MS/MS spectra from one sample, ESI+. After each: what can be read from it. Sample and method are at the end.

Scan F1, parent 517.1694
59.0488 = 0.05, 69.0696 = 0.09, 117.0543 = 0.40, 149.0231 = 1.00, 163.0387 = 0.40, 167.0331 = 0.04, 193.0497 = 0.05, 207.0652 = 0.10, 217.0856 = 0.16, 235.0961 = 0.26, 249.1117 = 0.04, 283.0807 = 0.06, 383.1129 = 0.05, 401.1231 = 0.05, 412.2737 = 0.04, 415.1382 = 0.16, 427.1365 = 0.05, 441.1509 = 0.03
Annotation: C26H29O11+; most likely C26H28O11 as [M+H]+. No structure assigned. Confidence 0.85. Retention time: 17.1 min.
Assigned peaks: 59.0488: C3H7O+; 69.0696: C5H9+; 117.0543: C5H9O3+; 149.0231: C8H5O3+; 163.0387: C9H7O3+; 193.0497: C10H9O4+; 207.0652: C11H11O4+; 217.0856: C13H13O3+; 235.0961: C13H15O4+; 249.1117: C14H17O4+; 283.0807: C13H15O7+; 401.1231: C21H21O8+; 415.1382: C22H23O8+; 427.1365: C23H23O8+ loss of C3H6O3

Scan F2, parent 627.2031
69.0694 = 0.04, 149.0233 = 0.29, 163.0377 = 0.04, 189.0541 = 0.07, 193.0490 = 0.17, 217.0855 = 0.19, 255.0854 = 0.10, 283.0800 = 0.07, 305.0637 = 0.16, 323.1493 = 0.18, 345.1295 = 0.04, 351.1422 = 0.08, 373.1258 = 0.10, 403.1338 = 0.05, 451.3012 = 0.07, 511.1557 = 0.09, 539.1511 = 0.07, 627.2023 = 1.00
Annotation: C30H36NaO13+; most likely C30H36O13 as [M+Na]+. No structure assigned. Confidence 0.79. Retention time: 17.1 min.
Assigned peaks: 69.0694: C5H9+; 149.0233: C8H5O3+; 163.0377: C9H7O3+; 189.0541: C11H9O3+; 193.0490: C10H9O4+; 217.0855: C13H13O3+; 255.0854: C12H15O6+; 283.0800: C13H15O7+; 345.1295: C17H22NaO6+; 351.1422: C18H23O7+; 373.1258: C18H22NaO7+; 511.1557: C25H28NaO10+; 539.1511: C26H28NaO11+ loss of C4H8O2; 627.2023: precursor

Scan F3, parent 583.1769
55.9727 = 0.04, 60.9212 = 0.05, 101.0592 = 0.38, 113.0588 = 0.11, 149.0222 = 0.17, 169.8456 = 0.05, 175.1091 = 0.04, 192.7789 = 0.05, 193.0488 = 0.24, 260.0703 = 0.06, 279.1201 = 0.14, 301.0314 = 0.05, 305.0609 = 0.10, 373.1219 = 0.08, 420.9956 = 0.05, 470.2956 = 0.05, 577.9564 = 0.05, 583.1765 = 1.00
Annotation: Ion formula probably C28H32NaO12+. A better scan would help confirm this. Confidence 0.88. Retention time: 17.1 min.
Assigned peaks: 101.0592: C5H9O2+; 113.0588: C6H9O2+; 149.0222: C8H5O3+; 175.1091: C10H16NaO+; 193.0488: C10H9O4+; 279.1201: C13H20NaO5+; 301.0314: C13H10NaO7+; 583.1765: precursor

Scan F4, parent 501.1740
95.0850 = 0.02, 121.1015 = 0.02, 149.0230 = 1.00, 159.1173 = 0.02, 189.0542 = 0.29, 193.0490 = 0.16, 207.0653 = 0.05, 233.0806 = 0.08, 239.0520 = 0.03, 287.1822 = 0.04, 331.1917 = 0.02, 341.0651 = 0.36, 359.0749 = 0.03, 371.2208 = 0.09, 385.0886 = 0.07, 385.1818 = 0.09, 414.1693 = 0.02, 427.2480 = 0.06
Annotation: Ion formula probably C26H29O10+. Confidence 0.66. Retention time: 17.2 min.
Assigned peaks: 149.0230: C8H5O3+; 189.0542: C11H9O3+; 193.0490: C10H9O4+; 207.0653: C11H11O4+; 233.0806: C13H13O4+; 341.0651: C18H13O7+

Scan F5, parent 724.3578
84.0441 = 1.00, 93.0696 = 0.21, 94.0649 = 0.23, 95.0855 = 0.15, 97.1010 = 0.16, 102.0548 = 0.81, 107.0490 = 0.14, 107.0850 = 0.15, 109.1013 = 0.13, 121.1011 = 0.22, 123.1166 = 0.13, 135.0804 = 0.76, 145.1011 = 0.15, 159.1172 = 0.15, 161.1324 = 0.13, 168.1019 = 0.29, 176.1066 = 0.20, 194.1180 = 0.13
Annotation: Low-mass fragments fit 168.1019 C9H14NO2+, 161.1324 C12H17+, 145.1011 C11H13+, 135.0804 C9H11O+, 123.1166 C9H15+, 121.1011 C9H13+, 109.1013 C8H13+, 107.0850 C8H11+, 107.0490 C7H7O+, 102.0548 C4H8NO2+, 97.1010 C7H13+, 95.0855 C7H11+, 94.0649 C6H8N+, 93.0696 C7H9+, 84.0441 C4H6NO+. Commonly read as 84.0441 (glutamate or glutamine fragment), though other structures fit. Candidate ion formulas, none certain: C42H50N3O8+ (88% of fragment height). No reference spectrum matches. Retention time: 17.2 min.

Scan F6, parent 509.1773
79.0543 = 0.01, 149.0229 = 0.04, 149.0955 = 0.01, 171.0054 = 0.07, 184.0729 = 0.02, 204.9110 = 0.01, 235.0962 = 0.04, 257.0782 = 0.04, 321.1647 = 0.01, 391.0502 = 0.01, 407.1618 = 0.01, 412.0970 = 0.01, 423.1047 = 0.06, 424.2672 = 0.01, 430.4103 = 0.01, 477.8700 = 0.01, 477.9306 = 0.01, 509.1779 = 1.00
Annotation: Low-mass fragments fit 149.0955 C10H13O+, 79.0543 C6H7+. Formula: undetermined. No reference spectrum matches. Retention time: 17.4 min.

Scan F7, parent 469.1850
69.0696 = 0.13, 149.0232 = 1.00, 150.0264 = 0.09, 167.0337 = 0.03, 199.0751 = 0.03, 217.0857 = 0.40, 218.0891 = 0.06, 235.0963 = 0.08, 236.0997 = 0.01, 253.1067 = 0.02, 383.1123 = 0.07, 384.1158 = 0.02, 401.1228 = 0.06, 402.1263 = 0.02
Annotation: Ion formula probably C26H29O8+. Confidence 0.58. Retention time: 17.4 min.
Assigned peaks: 69.0696: C5H9+; 149.0232: C8H5O3+; 217.0857: C13H13O3+; 235.0963: C13H15O4+; 383.1123: C21H19O7+ loss of C5H10O; 401.1228: C21H21O8+ loss of C5H8

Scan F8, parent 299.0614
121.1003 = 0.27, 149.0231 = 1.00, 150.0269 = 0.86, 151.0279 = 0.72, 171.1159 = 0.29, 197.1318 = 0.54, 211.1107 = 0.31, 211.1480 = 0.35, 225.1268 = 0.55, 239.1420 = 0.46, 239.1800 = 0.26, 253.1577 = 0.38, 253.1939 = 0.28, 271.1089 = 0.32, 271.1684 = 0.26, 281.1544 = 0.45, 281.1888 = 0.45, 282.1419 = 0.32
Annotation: Formula: undetermined. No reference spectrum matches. Retention time: 17.4 min.

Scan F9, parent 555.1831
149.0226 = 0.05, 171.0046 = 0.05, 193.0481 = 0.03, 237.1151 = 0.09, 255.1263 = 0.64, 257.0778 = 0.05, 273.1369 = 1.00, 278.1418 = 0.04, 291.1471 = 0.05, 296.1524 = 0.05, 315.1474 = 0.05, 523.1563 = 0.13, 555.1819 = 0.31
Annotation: The ion is C27H32NaO11+. A better scan would help confirm this. Some main peaks are unassigned, so the spectrum may be mixed. Retention time: 17.4 min.

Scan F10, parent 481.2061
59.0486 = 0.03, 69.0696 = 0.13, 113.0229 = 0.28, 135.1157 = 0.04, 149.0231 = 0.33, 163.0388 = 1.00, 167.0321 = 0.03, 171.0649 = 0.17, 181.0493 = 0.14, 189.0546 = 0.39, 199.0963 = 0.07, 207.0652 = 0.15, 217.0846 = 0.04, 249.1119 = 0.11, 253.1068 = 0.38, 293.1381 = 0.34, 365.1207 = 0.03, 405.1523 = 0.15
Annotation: C24H33O10+; most likely C24H32O10 as [M+H]+. No structure assigned. Confidence 0.73. Retention time: 17.5 min.
Assigned peaks: 69.0696: C5H9+; 113.0229: C5H5O3+; 149.0231: C8H5O3+; 163.0388: C9H7O3+; 171.0649: C8H11O4+; 181.0493: C9H9O4+; 189.0546: C11H9O3+; 199.0963: C10H15O4+; 207.0652: C11H11O4+; 249.1119: C14H17O4+; 253.1068: C13H17O5+; 293.1381: C16H21O5+; 405.1523: C21H25O8+ loss of C3H8O2

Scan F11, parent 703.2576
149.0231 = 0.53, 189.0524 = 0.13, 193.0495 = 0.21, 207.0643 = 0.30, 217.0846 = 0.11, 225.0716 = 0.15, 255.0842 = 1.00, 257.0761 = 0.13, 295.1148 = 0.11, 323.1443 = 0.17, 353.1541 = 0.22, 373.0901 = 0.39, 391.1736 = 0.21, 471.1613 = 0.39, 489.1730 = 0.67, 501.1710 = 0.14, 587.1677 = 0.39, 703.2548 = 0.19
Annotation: C33H44NaO15+; most likely C33H44O15 as [M+Na]+. No structure assigned. Confidence 0.81. Retention time: 17.6 min.
Assigned peaks: 149.0231: C8H5O3+; 189.0524: C9H10NaO3+; 193.0495: C10H9O4+; 207.0643: C11H11O4+; 217.0846: C13H13O3+; 255.0842: C10H16NaO6+; 295.1148: C13H20NaO6+; 373.0901: C19H17O8+; 391.1736: C21H27O7+; 471.1613: C23H28NaO9+; 501.1710: C24H30NaO10+; 703.2548: precursor

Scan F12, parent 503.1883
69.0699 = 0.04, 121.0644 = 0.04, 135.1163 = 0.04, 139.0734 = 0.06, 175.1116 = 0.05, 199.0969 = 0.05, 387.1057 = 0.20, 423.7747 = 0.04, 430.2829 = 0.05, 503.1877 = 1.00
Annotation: Ion formula probably C24H32NaO10+. Retention time: 17.6 min.

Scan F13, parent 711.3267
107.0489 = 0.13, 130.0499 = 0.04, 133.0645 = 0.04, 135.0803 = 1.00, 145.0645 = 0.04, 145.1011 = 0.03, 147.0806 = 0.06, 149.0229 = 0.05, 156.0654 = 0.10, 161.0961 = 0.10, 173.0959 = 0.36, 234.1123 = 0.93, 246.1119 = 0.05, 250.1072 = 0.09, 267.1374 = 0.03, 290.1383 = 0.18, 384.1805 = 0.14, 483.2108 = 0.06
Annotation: Ion formula probably C41H47N2O9+. Confidence 0.71. Retention time: 17.6 min.
Assigned peaks: 107.0489: C7H7O+; 130.0499: C5H8NO3+; 135.0803: C9H11O+; 147.0806: C10H11O+; 149.0229: C8H5O3+; 156.0654: C7H10NO3+; 161.0961: C11H13O+; 173.0959: C12H13O+; 234.1123: C13H16NO3+; 246.1119: C14H16NO3+; 250.1072: C13H16NO4+; 290.1383: C16H20NO4+; 384.1805: C22H26NO5+; 483.2108: C26H31N2O7+

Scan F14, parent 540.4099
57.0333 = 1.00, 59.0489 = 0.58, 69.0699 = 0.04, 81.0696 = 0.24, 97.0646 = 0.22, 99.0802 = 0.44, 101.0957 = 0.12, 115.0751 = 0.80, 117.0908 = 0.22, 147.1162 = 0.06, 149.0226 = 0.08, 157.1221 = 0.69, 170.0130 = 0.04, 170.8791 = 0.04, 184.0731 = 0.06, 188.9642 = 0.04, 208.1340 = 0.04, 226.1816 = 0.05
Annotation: C27H58NO9+; most likely C27H54O9 as [M+NH4]+. No structure assigned. Class: Organooxygen compounds. Confidence 0.90. Retention time: 17.6 min.
Possible structures for C27H54O9 [M+NH4]+ (probability): C=CCOCC(C)OCC(C)OCC(C)OCC(C)OCC(C)OCC(C)OCC(C)OCC(C)O (in silico), p=0.19; C=CCOC(C)COC(C)COC(C)COC(C)COC(C)COC(C)COC(C)COC(C)CO (in silico), p=0.03; something else, p=0.78
Assigned peaks: 57.0333: C3H5O+; 59.0489: C3H7O+; 81.0696: C6H9+; 97.0646: C6H9O+; 99.0802: C6H11O+; 101.0957: C6H13O+; 115.0751: C6H11O2+; 117.0908: C6H13O2+; 147.1162: C11H15+; 149.0226: C8H5O3+; 157.1221: C9H17O2+

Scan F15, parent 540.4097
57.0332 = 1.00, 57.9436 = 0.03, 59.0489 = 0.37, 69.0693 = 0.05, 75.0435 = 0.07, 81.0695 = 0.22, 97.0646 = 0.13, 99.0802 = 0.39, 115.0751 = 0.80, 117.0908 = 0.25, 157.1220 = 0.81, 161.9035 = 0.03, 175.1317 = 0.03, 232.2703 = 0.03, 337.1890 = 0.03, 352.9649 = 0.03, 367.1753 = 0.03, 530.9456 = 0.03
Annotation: C27H58NO9+; most likely C27H54O9 as [M+NH4]+. No structure assigned. Class: Organooxygen compounds. Confidence 0.90. Retention time: 17.8 min.
Possible structures for C27H54O9 [M+NH4]+ (probability): C=CCOCC(C)OCC(C)OCC(C)OCC(C)OCC(C)OCC(C)OCC(C)OCC(C)O (in silico), p=0.19; C=CCOC(C)COC(C)COC(C)COC(C)COC(C)COC(C)COC(C)COC(C)CO (in silico), p=0.03; something else, p=0.78
Assigned peaks: 57.0332: C3H5O+; 59.0489: C3H7O+; 69.0693: C5H9+; 75.0435: C3H7O2+; 81.0695: C6H9+; 97.0646: C6H9O+; 99.0802: C6H11O+; 115.0751: C6H11O2+; 117.0908: C6H13O2+; 157.1220: C9H17O2+

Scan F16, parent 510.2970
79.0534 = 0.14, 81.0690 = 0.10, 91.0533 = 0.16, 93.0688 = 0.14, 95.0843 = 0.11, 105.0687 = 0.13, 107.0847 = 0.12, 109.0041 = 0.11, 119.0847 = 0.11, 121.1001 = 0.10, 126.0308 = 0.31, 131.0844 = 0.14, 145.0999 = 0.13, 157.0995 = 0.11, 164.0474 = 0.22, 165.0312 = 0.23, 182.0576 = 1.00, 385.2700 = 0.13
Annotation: C27H45NO6P+; most likely C27H44NO6P as [M+H]+. No structure assigned. A better scan would help confirm this. Confidence 0.80. Retention time: 17.8 min.
Assigned peaks: 79.0534: C6H7+; 81.0690: C6H9+; 91.0533: C7H7+; 93.0688: C7H9+; 105.0687: C8H9+; 107.0847: C8H11+; 109.0041: C2H6O3P+; 119.0847: C9H11+; 121.1001: C9H13+; 126.0308: C2H9NO3P+; 131.0844: C10H11+; 145.0999: C11H13+; 164.0474: C5H11NO3P+; 165.0312: C5H10O4P+; 182.0576: C5H13NO4P+

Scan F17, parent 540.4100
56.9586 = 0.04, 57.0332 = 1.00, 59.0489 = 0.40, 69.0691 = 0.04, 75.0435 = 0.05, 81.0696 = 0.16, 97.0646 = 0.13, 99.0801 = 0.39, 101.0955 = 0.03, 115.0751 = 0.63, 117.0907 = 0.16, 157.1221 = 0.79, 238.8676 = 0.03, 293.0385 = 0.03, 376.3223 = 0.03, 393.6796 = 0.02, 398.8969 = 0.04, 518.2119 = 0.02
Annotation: C27H58NO9+; most likely C27H54O9 as [M+NH4]+. No structure assigned. Class: Organooxygen compounds. Confidence 0.90. Retention time: 17.8 min.
Possible structures for C27H54O9 [M+NH4]+ (probability): C=CCOCC(C)OCC(C)OCC(C)OCC(C)OCC(C)OCC(C)OCC(C)OCC(C)O (in silico), p=0.19; C=CCOC(C)COC(C)COC(C)COC(C)COC(C)COC(C)COC(C)COC(C)CO (in silico), p=0.03; something else, p=0.78
Assigned peaks: 57.0332: C3H5O+; 59.0489: C3H7O+; 69.0691: C5H9+; 75.0435: C3H7O2+; 81.0696: C6H9+; 97.0646: C6H9O+; 99.0801: C6H11O+; 115.0751: C6H11O2+; 117.0907: C6H13O2+; 157.1221: C9H17O2+

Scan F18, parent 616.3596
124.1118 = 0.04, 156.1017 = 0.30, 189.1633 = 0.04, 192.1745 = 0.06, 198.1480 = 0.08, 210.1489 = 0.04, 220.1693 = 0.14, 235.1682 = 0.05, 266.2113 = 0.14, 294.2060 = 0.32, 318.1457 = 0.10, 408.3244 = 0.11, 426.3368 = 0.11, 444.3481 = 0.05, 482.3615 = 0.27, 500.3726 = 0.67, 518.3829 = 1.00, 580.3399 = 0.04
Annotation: Losses from the precursor: H3PO4 to 518.3829. Low-mass fragments fit 156.1017 C8H14NO2+. Candidate ion formulas, none certain: C33H55KNO7+ (97% of fragment height). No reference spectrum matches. Retention time: 17.8 min.

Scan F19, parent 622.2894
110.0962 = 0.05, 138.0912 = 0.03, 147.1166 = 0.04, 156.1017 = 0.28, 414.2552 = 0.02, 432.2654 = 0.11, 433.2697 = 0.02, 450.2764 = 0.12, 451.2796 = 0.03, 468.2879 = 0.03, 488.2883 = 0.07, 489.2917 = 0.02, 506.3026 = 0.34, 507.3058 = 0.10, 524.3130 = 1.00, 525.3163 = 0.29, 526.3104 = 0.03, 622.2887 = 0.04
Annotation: Losses from the precursor: H3PO4 to 524.3130. Low-mass fragments fit 156.1017 C8H14NO2+. Formula: undetermined. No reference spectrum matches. Retention time: 18.1 min.

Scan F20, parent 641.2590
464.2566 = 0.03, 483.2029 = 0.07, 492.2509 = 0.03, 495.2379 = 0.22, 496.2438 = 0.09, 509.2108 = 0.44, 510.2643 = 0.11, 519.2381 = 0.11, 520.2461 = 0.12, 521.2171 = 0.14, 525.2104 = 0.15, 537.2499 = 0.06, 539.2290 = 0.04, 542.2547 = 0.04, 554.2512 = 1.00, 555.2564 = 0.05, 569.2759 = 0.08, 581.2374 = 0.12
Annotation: C35H37N4O8+; most likely C35H36N4O8 as [M+H]+. No structure assigned. A better scan would help confirm this. Confidence 0.71. Retention time: 18.6 min.
Assigned peaks: 519.2381: C32H31N4O3+; 520.2461: C34H34NO4+; 525.2104: C27H31N3O8+•; 569.2759: C33H37N4O5+ loss of C2O3; 581.2374: C33H33N4O6+ loss of C2H4O2

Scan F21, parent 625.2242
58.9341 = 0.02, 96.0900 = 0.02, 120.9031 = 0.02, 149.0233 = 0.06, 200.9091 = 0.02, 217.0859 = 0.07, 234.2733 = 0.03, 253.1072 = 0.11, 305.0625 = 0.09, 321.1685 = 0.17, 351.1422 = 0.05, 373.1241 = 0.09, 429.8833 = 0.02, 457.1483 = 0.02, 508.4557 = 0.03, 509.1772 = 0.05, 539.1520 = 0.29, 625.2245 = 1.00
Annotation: Ion formula probably C31H38NaO12+. Confidence 0.53. Retention time: 18.7 min.
Assigned peaks: 149.0233: C8H5O3+; 217.0859: C13H13O3+; 253.1072: C13H17O5+; 305.0625: C13H14NaO7+; 321.1685: C18H25O5+; 351.1422: C18H23O7+; 373.1241: C18H22NaO7+; 457.1483: C24H25O9+; 509.1772: C26H30NaO9+; 625.2245: precursor

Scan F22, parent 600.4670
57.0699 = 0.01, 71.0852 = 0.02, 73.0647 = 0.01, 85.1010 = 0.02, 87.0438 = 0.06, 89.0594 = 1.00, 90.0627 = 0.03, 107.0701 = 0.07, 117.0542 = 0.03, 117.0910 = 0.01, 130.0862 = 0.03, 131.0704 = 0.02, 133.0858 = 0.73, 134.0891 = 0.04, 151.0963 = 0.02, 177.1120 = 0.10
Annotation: [M+NH4]+ of C30H62O10; probably Polidocanol, CCCCCCCCCCCCOCCOCCOCCOCCOCCOCCOCCOCCOCCO or a near isomer. Class: Organooxygen compounds. Confidence 0.85. Retention time: 19.1 min.
Possible structures for C30H62O10 [M+NH4]+ (probability): Polidocanol, CCCCCCCCCCCCOCCOCCOCCOCCOCCOCCOCCOCCOCCO, p=0.85; something else, p=0.15
Assigned peaks: 87.0438: C4H7O2+; 89.0594: C4H9O2+; 107.0701: C4H11O3+; 133.0858: C6H13O3+; 177.1120: C8H17O4+

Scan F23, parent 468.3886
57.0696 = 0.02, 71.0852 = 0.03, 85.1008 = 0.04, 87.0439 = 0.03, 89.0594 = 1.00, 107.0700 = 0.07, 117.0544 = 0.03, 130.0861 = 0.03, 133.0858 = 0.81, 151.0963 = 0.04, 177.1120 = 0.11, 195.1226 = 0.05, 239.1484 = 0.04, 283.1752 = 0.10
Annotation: C24H54NO7+; most likely C24H50O7 as [M+NH4]+. No structure assigned. Confidence 0.83. Retention time: 19.1 min.
Possible structures for C24H50O7 [M+NH4]+ (probability): Hexaethylene glycol monododecyl ether, CCCCCCCCCCCCOCCOCCOCCOCCOCCOCCO, p=0.38; CCCCCCCCCCC(C)OCCOCCOCCOCCOCCOCCO (in silico), p=0.05; something else, p=0.57
Assigned peaks: 107.0700: C4H11O3+; 195.1226: C8H19O5+; 239.1484: C10H23O6+; 283.1752: C12H27O7+

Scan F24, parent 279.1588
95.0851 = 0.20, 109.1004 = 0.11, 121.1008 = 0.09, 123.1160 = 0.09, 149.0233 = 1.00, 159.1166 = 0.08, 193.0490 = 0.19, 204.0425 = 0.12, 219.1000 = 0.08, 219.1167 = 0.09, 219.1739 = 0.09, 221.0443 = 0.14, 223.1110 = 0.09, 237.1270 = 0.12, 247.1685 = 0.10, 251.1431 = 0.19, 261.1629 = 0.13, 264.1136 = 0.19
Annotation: C16H23O4+; most likely C16H22O4 as [M+H]+. No structure assigned. Class: Benzene and substituted derivatives. Confidence 0.72. Retention time: 19.2 min.
Possible structures for C16H22O4 [M+H]+ (probability): Dibutyl phthalate, CCCCOC(=O)c1ccccc1C(=O)OCCCC, p=0.10; Octyl hydrogen phthalate, CCCCCCCCOC(=O)c1ccccc1C(=O)O, p=0.05; something else, p=0.85
Assigned peaks: 95.0851: C7H11+; 109.1004: C8H13+; 121.1008: C9H13+; 123.1160: C9H15+; 149.0233: C8H5O3+; 159.1166: C12H15+; 193.0490: C10H9O4+ loss of C6H14

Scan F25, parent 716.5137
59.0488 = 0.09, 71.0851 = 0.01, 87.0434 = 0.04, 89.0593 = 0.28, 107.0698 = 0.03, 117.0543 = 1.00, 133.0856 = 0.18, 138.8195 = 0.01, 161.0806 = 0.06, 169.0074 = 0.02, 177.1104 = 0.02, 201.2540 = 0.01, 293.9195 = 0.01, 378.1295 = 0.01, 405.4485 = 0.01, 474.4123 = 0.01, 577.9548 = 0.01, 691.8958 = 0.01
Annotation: Tentatively CCCCCCCCCCCCOCCOCCOCCOCCOCCOCCOCCOCCOCCOCCOCC(=O)OC or a related isomer (C35H70O13, [M+NH4]+). Class: Carboxylic acids and derivatives. Confidence 0.64. Retention time: 19.8 min.
Possible structures for C35H70O13 [M+NH4]+ (probability): CCCCCCCCCCCCOCCOCCOCCOCCOCCOCCOCCOCCOCCOCCOCC(=O)OC, p=0.64; something else, p=0.36
Assigned peaks: 59.0488: C3H7O+; 87.0434: C4H7O2+; 89.0593: C4H9O2+; 117.0543: C5H9O3+; 133.0856: C6H13O3+; 161.0806: C7H13O4+

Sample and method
Source given for the study: environmental samples
Acquired on: Q Exactive
Preparation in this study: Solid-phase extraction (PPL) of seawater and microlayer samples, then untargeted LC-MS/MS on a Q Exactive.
Setting: seaspray mesocosm
Material: dissolved organic matter
Extract: solid-phase extraction (PPL)
Study: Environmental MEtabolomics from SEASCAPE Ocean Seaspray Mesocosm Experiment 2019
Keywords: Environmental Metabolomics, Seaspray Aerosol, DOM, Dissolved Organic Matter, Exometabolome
